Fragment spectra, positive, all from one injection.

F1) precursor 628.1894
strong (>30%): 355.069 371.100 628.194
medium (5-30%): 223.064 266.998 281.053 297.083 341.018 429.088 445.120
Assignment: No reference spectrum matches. Formula: undetermined. RT = 3.9 min

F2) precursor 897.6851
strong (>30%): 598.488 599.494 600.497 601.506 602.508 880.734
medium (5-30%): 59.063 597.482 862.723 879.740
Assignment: Ion formula probably C57H94NaO6+. This ion alone may not settle the call. RT = 9.9 min

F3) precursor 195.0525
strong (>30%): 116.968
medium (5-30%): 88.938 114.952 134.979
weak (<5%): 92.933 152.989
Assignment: Likely inorganic or metal-containing ion. RT = 11.5 min

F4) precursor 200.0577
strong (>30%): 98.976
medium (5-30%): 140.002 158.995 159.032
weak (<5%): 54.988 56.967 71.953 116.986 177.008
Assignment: Probably not a sample metabolite as such: calcium adduct ion, CaC7H14NO3+. RT = 18.1 min

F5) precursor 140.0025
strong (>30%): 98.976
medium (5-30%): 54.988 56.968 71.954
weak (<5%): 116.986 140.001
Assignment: Likely inorganic or metal-containing ion. RT = 20.0 min

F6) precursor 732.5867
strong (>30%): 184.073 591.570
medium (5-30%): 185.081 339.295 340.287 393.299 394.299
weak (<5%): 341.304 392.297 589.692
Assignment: Ion formula probably C41H83NO7P+. RT = 7.9 min.
Assigned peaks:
184.073 C5H15NO4P+
185.081 C9H13O4+
340.287 C20H38NO3+
393.299 C24H41O4+
394.299 C23H40NO4+
591.570 C39H75O3+

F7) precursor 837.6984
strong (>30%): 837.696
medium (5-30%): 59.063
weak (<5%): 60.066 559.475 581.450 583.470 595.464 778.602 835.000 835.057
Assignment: Ion formula probably C52H94NaO6+. This ion alone may not settle the call. RT = 10.1 min

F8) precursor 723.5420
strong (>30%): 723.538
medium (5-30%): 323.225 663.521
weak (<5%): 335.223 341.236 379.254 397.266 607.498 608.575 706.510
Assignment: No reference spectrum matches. Candidate ion formulas, none certain: C41H76N2O6P+ (score 0.10, explains 96%). Neutral losses: C2H4O2 to 663.521. RT = 16.5 min

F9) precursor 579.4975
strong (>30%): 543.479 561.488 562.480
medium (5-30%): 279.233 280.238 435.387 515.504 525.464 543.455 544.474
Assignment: Ion C36H67O5+, likely [M+H]+ of C36H66O5; structure open. RT = 4.2 min.
Assigned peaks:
279.233 C18H31O2+
435.387 C28H51O3+
525.464 C36H61O2+ loss of 3 H2O
543.479 C36H63O3+ loss of 2 H2O
561.488 C36H65O4+ loss of H2O

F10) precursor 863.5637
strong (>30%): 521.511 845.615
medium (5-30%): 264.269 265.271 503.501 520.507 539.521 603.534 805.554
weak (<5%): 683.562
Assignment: Ion formula probably C45H84O13P+. RT = 5.9 min

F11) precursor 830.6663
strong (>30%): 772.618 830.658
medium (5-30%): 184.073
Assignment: Ion C47H93NO8P+, likely [M+H]+ of C47H92NO8P; structure open. This scan alone may not settle the call. RT = 7.6 min.
Assigned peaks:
184.073 C5H15NO4P+
772.618 C44H87NO7P+ loss of C3H6O
830.658 C47H93NO8P+ (precursor)

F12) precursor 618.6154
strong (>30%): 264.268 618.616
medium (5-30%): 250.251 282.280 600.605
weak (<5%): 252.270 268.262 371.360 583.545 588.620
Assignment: Composition C41H80NO2+; not identified further. Class: Sphingolipids. This scan alone may not settle the call. RT = 8.8 min.
Assigned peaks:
252.270 C17H34N+
264.268 C18H34N+
282.280 C18H36NO+
618.616 C41H80NO2+ (precursor)

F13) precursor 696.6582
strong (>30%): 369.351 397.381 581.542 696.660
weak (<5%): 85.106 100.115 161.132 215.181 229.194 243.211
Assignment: A weak lead: CE 20:1, C47H82O2, [M+NH4]+. RT = 11.3 min.
Assigned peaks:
369.351 C27H45+
397.381 C29H49+
696.660 C47H86NO2+ (precursor)

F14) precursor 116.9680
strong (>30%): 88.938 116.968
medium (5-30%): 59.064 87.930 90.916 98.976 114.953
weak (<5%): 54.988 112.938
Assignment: Likely inorganic or metal-containing ion. RT = 17.9 min

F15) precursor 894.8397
strong (>30%): 593.551 894.840
medium (5-30%): 607.565 621.579
weak (<5%): 551.506 579.534 635.592 649.609 649.649 809.610
Assignment: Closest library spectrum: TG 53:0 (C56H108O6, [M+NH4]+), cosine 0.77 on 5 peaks; too weak to name it. Formula: undetermined. RT = 11.2 min

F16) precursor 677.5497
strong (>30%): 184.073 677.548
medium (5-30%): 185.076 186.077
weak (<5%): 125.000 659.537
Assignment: Likely the lipid SM 32:1;O2 (C37H75N2O6P, [M+H]+). The selected precursor is its M+2 isotope peak. RT = 5.3 min

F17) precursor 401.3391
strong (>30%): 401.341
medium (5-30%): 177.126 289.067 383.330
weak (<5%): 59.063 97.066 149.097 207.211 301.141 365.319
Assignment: Likely 7-alpha-hydroxy-4-cholesten-3-one, CC(C)CCCC(C)C1CCC2C3C(O)CC4=CC(=O)CCC4(C)C3CCC12C or a close isomer (C27H44O2, [M+H]+). RT = 3.9 min.
Possible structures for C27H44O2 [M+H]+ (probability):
7-alpha-hydroxy-4-cholesten-3-one, CC(C)CCCC(C)C1CCC2C3C(O)CC4=CC(=O)CCC4(C)C3CCC12C (0.39)
CC(C)CCCC(C)C1CCC2C3C(O)CC4=CCC(=O)CC4(C)C3CCC12C (0.12)
CC(C)CCCC(C)C1CC(O)C2C3CC=C4CC(=O)CCC4(C)C3CCC12C (0.10)
7-Dehydrocholesterol 5,6-oxide, CC(C)CCCC(C)C1CCC2C3=CC4OC45CC(O)CCC5(C)C3CCC21C (0.06)
CC(C)CCCC(C)C1CC(O)C2C3=CC(=O)C4CCCCC4(C)C3CCC12C (0.05)
none of these (0.28)
Assigned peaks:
97.066 C6H9O+
149.097 C10H13O+
207.211 C15H27+
365.319 C27H41+ loss of 2 H2O
383.330 C27H43O+ loss of H2O
401.341 C27H45O2+ (precursor)

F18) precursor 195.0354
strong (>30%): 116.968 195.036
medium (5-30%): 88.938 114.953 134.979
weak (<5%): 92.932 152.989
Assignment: Likely inorganic or metal-containing ion. RT = 17.9 min

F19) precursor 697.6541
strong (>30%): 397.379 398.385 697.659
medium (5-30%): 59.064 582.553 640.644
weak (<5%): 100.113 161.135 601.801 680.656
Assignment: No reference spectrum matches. Candidate ion formulas, none certain: C46H85N2O2+ (score 0.12, explains 69%). RT = 11.2 min

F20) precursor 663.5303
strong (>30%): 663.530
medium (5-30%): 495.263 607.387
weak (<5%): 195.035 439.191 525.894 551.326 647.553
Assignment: Ion formula probably C39H76KO5+. This ion alone may not settle the call. RT = 11.5 min

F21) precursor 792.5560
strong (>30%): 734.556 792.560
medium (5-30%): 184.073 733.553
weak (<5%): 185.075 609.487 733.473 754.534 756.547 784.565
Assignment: Ion formula probably C45H79NO8P+. RT = 6.3 min

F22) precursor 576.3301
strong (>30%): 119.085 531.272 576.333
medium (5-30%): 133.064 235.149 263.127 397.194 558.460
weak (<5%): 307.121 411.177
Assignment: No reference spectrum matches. Formula: undetermined. Neutral losses: C2H7N to 531.272. Low-mass fragments fit 119.085 C9H11+. RT = 3.2 min

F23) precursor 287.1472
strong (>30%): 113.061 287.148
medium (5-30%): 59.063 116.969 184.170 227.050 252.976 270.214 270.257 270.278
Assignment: Ion formula probably C14H23O6+. RT = 14.3 min

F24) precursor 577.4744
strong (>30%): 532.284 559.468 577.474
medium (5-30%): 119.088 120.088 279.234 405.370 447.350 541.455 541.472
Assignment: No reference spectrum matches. Formula: undetermined. Neutral losses: H2O to 559.468, 2 H2O to 541.455. RT = 2.8 min

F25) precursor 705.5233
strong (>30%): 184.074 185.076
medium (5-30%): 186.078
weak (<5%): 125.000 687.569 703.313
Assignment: A weak lead: PC 30:1, C38H74NO8P, [M+H]+. The selected precursor is its M+1 isotope peak. RT = 6.0 min

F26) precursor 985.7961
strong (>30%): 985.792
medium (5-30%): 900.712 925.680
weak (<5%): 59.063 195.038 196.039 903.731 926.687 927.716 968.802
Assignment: Composition C63H105N2O6+; not identified further. This ion alone may not settle the call. RT = 10.1 min

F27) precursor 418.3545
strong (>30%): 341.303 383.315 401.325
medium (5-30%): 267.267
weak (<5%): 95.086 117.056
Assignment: Ion C23H48NO5+, likely [M+NH4]+ of C23H44O5; structure open. RT = 4.2 min.
Assigned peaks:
117.056 C5H9O3+
267.267 C18H35O+
383.315 C23H43O4+ loss of H2O + NH3
401.325 C23H45O5+ loss of NH3

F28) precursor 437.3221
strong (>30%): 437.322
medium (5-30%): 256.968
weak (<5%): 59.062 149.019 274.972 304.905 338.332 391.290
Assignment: Composition C24H46NaO5+; not identified further. This ion alone may not settle the call. RT = 4.3 min

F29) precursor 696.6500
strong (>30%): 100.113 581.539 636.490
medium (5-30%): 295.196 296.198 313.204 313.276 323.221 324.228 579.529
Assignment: Ion formula probably C43H86NO5+. RT = 17.5 min.
Possible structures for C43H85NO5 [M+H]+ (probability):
CC(C)CCC(COC(=O)CCCCCCCC(CCCCCCCC(=O)OCC(CCC(C)C)C(C)C)OCCCCN(C)C)C(C)C (0.12)
CCCCCCCCCCCCCCCCCC(=O)OCC(COCCN(CC)CC)OC(=O)CCCCCCCCCCCCCCC (in silico) (0.04)
none of these (0.84)
Assigned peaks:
100.113 C6H14N+
296.198 C17H28O4+•
323.221 C19H31O4+
324.228 C19H32O4+•

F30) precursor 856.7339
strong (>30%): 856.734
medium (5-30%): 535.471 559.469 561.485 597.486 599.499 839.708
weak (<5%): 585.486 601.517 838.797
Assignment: Composition C54H98NO6+; not identified further. RT = 10.0 min

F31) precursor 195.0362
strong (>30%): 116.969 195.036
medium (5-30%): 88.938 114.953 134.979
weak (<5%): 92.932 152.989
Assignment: Likely inorganic or metal-containing ion. RT = 13.4 min

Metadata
Organism or sample type: Homo sapiens
Sample: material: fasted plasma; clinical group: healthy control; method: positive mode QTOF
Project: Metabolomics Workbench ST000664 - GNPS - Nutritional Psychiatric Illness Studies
